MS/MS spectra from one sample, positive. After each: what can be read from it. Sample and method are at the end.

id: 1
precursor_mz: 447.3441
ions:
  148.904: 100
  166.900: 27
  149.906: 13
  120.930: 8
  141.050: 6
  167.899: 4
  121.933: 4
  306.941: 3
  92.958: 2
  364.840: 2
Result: The ion is C28H47O4+. A better scan would help confirm this. Some main peaks are unassigned, so the spectrum may be mixed. It comes off at 565 s.

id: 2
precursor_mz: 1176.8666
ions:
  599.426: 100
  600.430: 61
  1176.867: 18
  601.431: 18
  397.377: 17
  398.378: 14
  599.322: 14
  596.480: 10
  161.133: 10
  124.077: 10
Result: Ion formula probably C70H120NaO12+. What was isolated is the M+1 isotope of that ion. It comes off at 502 s.

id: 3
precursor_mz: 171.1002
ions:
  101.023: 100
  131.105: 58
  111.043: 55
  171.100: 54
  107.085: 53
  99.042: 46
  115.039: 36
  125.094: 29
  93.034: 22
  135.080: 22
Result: Ion formula probably C9H15O3+. Confidence 0.61. It comes off at 241 s.
Peaks: 135.080 = C9H11O+; 125.094 = C8H13O+; 115.039 = C5H7O3+; 111.043 = C6H7O2+; 107.085 = C8H11+; 101.023 = C4H5O3+; 99.042 = C5H7O2+; 93.034 = C6H5O+

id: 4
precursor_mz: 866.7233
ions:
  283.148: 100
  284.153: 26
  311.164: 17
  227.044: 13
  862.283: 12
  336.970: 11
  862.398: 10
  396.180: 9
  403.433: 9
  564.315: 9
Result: Ion formula probably C55H96NO6+. Confidence 0.83. It comes off at 576 s.
Peaks: 311.164 = C20H23O3+; 283.148 = C22H19+

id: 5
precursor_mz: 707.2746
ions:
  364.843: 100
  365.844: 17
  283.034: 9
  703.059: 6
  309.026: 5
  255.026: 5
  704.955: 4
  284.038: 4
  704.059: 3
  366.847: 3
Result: Ion formula probably C40H44NaO10+. This ion alone may not settle the call. Some main peaks are unassigned, so the spectrum may be mixed. It comes off at 569 s.

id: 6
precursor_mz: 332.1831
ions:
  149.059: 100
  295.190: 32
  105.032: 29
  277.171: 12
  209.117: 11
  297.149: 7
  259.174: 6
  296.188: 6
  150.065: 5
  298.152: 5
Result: Ion formula probably C19H26NO4+. A better scan would help confirm this. Confidence 0.76. It comes off at 227 s.
Peaks: 297.149 = C19H21O3+; 209.117 = C12H17O3+; 149.059 = C9H9O2+; 105.032 = C7H5O+

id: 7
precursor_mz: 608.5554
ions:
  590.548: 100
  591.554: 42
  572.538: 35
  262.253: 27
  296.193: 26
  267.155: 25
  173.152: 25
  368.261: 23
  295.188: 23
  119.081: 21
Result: Ion formula probably C38H74NO4+. A better scan would help confirm this. Confidence 0.83. It comes off at 577 s.
Peaks: 590.548 = C38H72NO3+; 572.538 = C38H70NO2+; 295.188 = C17H27O4+; 262.253 = C18H32N+; 173.152 = C10H21O2+

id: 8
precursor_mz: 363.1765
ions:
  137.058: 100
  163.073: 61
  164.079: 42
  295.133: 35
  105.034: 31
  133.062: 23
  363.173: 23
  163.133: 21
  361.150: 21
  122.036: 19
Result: Ion formula probably C20H27O6+. Confidence 0.67. It comes off at 193 s.
Peaks: 295.133 = C19H19O3+; 163.133 = C8H19O3+; 163.073 = C10H11O2+; 137.058 = C8H9O2+; 133.062 = C9H9O+; 105.034 = C7H5O+

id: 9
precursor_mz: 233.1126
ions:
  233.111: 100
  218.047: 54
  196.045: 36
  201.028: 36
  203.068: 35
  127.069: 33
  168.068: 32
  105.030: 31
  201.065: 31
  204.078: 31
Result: The ion is C12H18NaO3+. This ion alone may not settle the call. It comes off at 193 s.

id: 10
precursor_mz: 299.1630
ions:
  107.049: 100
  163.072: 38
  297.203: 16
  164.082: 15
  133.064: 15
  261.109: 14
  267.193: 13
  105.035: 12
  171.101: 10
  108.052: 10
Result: Ion formula probably C19H23O3+. Confidence 0.86. It comes off at 296 s.
Peaks: 171.101 = C9H15O3+; 133.064 = C9H9O+; 107.049 = C7H7O+

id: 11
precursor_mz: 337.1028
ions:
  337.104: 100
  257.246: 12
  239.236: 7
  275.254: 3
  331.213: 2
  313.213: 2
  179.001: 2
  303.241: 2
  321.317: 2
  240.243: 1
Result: The ion is C18H18NaO5+. This ion alone may not settle the call. It comes off at 459 s.

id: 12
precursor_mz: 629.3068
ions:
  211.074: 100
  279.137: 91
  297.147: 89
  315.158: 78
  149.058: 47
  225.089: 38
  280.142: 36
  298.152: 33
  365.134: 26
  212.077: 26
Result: Ion formula probably C38H45O8+. A better scan would help confirm this. Confidence 0.82. It comes off at 203 s.
Peaks: 365.134 = C22H21O5+; 315.158 = C19H23O4+; 297.147 = C19H21O3+; 279.137 = C19H19O2+; 225.089 = C15H13O2+; 211.074 = C14H11O2+; 149.058 = C9H9O2+

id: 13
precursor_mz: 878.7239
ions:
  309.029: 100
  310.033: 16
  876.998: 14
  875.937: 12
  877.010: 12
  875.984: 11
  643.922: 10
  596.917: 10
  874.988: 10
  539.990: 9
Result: Ion formula probably C56H96NO6+. It comes off at 562 s.

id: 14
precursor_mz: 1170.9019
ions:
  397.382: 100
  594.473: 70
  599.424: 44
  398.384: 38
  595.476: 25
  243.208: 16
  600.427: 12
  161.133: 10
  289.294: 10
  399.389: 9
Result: Ion formula probably C70H124NO12+. This ion alone may not settle the call. Confidence 0.74. It comes off at 502 s.
Peaks: 397.382 = C29H49+; 243.208 = C18H27+; 161.133 = C12H17+

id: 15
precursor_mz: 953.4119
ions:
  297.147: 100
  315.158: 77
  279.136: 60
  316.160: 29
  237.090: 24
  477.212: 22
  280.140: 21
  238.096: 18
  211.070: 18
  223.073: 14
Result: Ion formula probably C50H65O18+. Confidence 0.88. It comes off at 196 s.
Structure candidates for C25H32O9 [2M+H]+, most likely first: OCC1OC(OC2CCc3ccc(O)c(c3)-c3cc(ccc3O)CCC(O)C2)C(O)C(O)C1O (0.24); not listed (0.76)
Peaks: 315.158 = C19H23O4+; 297.147 = C19H21O3+; 279.136 = C19H19O2+; 237.090 = C16H13O2+; 223.073 = C15H11O2+

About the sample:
Organism: Homo sapiens
Acquired on: maXis
Run details: material: skin swab
Project: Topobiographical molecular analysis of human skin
